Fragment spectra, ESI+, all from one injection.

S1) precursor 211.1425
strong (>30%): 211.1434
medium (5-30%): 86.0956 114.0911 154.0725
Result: Tentatively Cyclo(proline-leucine), CC(C)CC1NC(=O)C2CCCN2C1=O or a related isomer (C11H18N2O2, [M+H]+). RT 1.4 min.
Candidates for C11H18N2O2 [M+H]+, with the chance of each: Cyclo(proline-leucine), CC(C)CC1NC(=O)C2CCCN2C1=O, p=0.37; other, p=0.63
Fragment ions: 211.1434 C11H19N2O2+ precursor; 114.0911 C6H12NO+ (C5H7NO lost); 86.0956 C5H12N+

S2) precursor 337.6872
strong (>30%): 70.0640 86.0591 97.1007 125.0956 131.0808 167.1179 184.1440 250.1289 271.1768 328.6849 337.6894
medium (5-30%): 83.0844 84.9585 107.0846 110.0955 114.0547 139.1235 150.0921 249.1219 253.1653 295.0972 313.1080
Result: Low-mass fragments fit 97.1007 C7H13+, 86.0591 C4H8NO+, 83.0844 C6H11+, 70.0640 C4H8N+. Possible markers: 70.0640 (proline immonium). RT 3.4 min.

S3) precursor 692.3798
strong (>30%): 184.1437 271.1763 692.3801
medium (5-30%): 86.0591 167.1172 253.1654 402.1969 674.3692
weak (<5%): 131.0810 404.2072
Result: Precursor loses H2O to 674.3692. Low-mass fragments fit 86.0591 C4H8NO+. RT 3.5 min.

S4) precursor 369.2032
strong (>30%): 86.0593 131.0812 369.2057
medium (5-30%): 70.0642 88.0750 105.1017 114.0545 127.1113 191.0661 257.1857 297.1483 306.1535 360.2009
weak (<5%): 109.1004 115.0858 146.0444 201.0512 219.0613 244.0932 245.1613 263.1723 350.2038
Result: Low-mass fragments fit 115.0858 C5H11N2O+, 105.1017 C4H13N2O+, 88.0750 C4H10NO+, 86.0593 C4H8NO+, 70.0642 C4H8N+. Possible markers: 70.0642 (proline immonium). RT 4.8 min.

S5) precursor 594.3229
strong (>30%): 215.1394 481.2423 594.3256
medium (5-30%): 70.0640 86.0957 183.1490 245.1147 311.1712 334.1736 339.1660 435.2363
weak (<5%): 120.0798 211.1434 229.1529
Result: Tentative composition C30H45N5NaO6+. RT 6.0 min.
Candidates for C30H45N5O6 [M+Na]+, with the chance of each: CC(C)CC(NC(=O)C(Cc1ccccc1)NC(=O)C1CCCN1C(=O)C1CCCN1C(=O)C(N)C(C)C)C(=O)O, p=0.13; other, p=0.87
Fragment ions: 594.3256 C30H45N5NaO6+ precursor; 183.1490 C10H19N2O+; 86.0957 C5H12N+; 70.0640 C4H8N+

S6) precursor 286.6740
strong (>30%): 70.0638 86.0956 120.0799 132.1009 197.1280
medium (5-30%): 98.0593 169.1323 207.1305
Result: Low-mass fragments fit 86.0956 C5H12N+, 70.0638 C4H8N+. Possible markers: 86.0956 (leucine or isoleucine immonium), 70.0638 (proline immonium). RT 6.1 min.

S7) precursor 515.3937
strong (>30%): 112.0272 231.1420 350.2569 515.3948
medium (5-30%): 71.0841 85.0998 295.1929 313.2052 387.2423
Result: Low-mass fragments fit 85.0998 C6H13+, 71.0841 C5H11+. RT 14.7 min.

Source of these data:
Species: Burkholderia dolosa
Acquired on: impact II
Time: 48 h
Treatment: untreated control
Medium: LB
Strain: AU0645
Extract: solid-phase extraction
Data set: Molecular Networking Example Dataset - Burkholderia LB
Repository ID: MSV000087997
